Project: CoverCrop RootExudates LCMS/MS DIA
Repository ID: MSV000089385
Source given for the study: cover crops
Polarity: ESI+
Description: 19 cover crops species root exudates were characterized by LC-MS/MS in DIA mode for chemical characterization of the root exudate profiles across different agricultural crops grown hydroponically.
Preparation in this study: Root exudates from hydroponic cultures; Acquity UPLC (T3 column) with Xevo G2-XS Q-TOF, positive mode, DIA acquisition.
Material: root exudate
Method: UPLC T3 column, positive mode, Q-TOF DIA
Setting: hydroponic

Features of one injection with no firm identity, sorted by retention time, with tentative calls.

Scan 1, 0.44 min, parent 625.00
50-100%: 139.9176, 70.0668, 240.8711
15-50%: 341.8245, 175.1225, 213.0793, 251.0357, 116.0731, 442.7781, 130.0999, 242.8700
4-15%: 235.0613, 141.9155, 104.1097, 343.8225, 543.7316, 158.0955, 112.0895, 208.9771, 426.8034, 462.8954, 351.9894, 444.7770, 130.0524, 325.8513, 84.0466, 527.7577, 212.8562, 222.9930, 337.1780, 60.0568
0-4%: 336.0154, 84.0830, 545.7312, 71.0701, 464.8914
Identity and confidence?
Reads as inorganic or metal-containing ion. This scan alone may not settle the call.

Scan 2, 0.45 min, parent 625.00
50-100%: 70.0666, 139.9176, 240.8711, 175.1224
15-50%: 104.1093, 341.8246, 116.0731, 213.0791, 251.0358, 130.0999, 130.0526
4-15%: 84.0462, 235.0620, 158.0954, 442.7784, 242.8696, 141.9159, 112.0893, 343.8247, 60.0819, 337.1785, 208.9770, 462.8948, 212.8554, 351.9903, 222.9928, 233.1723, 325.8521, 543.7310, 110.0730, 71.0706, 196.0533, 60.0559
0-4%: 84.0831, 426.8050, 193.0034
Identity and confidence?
Reads as inorganic or metal-containing ion. This scan alone may not settle the call.

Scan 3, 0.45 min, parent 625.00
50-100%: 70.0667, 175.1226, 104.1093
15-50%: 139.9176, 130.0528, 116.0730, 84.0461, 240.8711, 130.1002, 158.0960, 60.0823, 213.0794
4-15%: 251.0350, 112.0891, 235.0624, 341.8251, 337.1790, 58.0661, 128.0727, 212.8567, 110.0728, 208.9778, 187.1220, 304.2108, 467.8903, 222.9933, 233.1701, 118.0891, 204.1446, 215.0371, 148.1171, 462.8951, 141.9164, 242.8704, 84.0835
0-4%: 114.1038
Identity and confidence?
Reads as inorganic or metal-containing ion. This scan alone may not settle the call.
